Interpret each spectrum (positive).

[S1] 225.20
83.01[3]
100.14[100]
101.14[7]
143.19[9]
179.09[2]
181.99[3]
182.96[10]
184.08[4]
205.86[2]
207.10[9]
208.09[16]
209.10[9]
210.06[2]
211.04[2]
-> Best ion formula, uncertain: C13H25N2O+. This spectrum alone may not be enough to confirm it. Eluted at 38.3 min. Energy setting: 35.

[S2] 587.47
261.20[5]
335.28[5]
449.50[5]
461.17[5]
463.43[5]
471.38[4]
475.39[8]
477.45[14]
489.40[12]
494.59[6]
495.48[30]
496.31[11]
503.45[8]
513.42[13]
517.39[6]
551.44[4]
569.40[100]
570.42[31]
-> Best ion formula, uncertain: C37H63O5+. A better scan would help confirm this. Eluted at 41.0 min. Energy setting: 35.

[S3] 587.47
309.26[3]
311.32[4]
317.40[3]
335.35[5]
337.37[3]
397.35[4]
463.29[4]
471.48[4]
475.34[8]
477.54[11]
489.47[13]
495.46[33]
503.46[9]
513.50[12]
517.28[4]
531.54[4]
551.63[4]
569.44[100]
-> Best ion formula, uncertain: C37H63O5+. A better scan would help confirm this. Eluted at 39.7 min. Energy setting: 35.

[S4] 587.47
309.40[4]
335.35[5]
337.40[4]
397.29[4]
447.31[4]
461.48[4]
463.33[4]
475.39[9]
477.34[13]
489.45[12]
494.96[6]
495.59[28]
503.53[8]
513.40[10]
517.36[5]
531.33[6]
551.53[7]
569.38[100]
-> Best ion formula, uncertain: C37H63O5+. A better scan would help confirm this. Eluted at 41.1 min. Energy setting: 35.

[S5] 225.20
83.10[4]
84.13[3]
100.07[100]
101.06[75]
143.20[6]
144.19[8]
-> Best ion formula, uncertain: C13H25N2O+. This spectrum alone may not be enough to confirm it. Eluted at 38.1 min. Energy setting: 35.

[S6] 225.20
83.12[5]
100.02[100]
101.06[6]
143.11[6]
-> Best ion formula, uncertain: C13H25N2O+. This spectrum alone may not be enough to confirm it. Eluted at 38.1 min. Energy setting: 35.

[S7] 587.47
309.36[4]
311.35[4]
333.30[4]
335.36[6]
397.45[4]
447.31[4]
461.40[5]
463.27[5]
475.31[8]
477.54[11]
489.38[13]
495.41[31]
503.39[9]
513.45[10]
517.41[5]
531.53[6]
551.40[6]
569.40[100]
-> Best ion formula, uncertain: C37H63O5+. A better scan would help confirm this. Eluted at 39.4 min. Energy setting: 35.

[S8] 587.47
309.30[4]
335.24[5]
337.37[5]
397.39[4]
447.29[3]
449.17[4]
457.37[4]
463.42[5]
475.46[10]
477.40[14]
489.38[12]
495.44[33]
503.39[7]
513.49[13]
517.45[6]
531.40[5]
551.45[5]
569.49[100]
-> Best ion formula, uncertain: C37H63O5+. A better scan would help confirm this. Eluted at 39.7 min. Energy setting: 35.

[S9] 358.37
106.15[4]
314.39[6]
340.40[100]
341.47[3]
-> Best ion formula, uncertain: C22H48NO2+. This spectrum alone may not be enough to confirm it. Eluted at 41.3 min. Energy setting: 35.

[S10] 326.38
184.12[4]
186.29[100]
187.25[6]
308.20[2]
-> Best ion formula, uncertain: C22H48N+. A better scan would help confirm this. Eluted at 42.0 min. Energy setting: 35.

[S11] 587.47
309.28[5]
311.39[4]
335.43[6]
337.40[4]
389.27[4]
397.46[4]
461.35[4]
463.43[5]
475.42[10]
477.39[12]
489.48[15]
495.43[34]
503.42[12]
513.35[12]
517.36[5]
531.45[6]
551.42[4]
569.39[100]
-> Best ion formula, uncertain: C37H63O5+. A better scan would help confirm this. Eluted at 40.9 min. Energy setting: 35.

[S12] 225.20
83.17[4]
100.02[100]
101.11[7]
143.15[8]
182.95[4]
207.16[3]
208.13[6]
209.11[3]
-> Best ion formula, uncertain: C13H25N2O+. This spectrum alone may not be enough to confirm it. Eluted at 38.2 min. Energy setting: 35.

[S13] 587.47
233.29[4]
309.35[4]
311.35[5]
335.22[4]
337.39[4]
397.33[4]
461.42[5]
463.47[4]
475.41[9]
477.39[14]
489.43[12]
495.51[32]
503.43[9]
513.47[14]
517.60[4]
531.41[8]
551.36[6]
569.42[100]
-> Best ion formula, uncertain: C37H63O5+. A better scan would help confirm this. Eluted at 41.2 min. Energy setting: 35.

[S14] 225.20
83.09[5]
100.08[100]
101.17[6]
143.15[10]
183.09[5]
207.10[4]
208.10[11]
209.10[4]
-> Best ion formula, uncertain: C13H25N2O+. This spectrum alone may not be enough to confirm it. Eluted at 38.3 min. Energy setting: 35.

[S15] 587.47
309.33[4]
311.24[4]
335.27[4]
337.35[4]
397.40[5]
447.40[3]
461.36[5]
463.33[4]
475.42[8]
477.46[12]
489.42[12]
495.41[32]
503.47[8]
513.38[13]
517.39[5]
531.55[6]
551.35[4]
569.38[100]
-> Best ion formula, uncertain: C37H63O5+. A better scan would help confirm this. Eluted at 41.3 min. Energy setting: 35.

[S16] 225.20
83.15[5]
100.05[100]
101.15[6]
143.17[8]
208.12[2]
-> Best ion formula, uncertain: C13H25N2O+. This spectrum alone may not be enough to confirm it. Eluted at 38.2 min. Energy setting: 35.

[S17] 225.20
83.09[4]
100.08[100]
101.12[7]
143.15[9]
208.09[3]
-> Best ion formula, uncertain: C13H25N2O+. This spectrum alone may not be enough to confirm it. Eluted at 38.2 min. Energy setting: 35.

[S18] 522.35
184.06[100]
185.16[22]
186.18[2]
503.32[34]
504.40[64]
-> Best ion formula, uncertain: C26H51NO7P+. What was isolated is the M+2 isotope of that ion. Eluted at 39.9 min. Energy setting: 35.

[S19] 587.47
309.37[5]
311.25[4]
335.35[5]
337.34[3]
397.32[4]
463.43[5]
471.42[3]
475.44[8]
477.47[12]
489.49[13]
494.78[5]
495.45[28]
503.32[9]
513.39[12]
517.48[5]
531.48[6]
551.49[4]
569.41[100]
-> Best ion formula, uncertain: C37H63O5+. A better scan would help confirm this. Eluted at 41.1 min. Energy setting: 35.

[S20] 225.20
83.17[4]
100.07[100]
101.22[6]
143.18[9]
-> Best ion formula, uncertain: C13H25N2O+. This spectrum alone may not be enough to confirm it. Eluted at 38.0 min. Energy setting: 35.

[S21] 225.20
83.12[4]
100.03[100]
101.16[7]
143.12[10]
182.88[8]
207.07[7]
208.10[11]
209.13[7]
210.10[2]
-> Best ion formula, uncertain: C13H25N2O+. This spectrum alone may not be enough to confirm it. Eluted at 38.3 min. Energy setting: 35.

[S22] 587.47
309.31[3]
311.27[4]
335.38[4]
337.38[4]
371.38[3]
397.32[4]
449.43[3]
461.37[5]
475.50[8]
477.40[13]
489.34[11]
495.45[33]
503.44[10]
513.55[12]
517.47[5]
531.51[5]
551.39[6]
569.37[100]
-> Best ion formula, uncertain: C37H63O5+. A better scan would help confirm this. Eluted at 39.6 min. Energy setting: 35.

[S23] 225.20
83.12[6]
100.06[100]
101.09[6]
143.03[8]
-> Best ion formula, uncertain: C13H25N2O+. This spectrum alone may not be enough to confirm it. Eluted at 38.1 min. Energy setting: 35.

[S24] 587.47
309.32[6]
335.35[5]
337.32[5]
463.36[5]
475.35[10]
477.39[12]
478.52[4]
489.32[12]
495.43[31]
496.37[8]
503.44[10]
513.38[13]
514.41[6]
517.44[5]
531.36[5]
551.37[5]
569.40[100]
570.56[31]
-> Best ion formula, uncertain: C37H63O5+. A better scan would help confirm this. Eluted at 40.9 min. Energy setting: 35.

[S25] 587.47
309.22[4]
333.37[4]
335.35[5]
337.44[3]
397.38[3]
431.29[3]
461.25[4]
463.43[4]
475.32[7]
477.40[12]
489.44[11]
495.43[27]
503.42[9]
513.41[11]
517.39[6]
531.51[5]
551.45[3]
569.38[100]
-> Best ion formula, uncertain: C37H63O5+. A better scan would help confirm this. Eluted at 39.6 min. Energy setting: 35.

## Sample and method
Listed for the study as a whole: Physcomitrium patens, blank sample
Mass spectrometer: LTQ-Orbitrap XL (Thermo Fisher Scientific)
Sample metadata: tissue: gametophore; treatment: 14C treatment; organism: Physcomitrium patens; strain: Gransden
Study: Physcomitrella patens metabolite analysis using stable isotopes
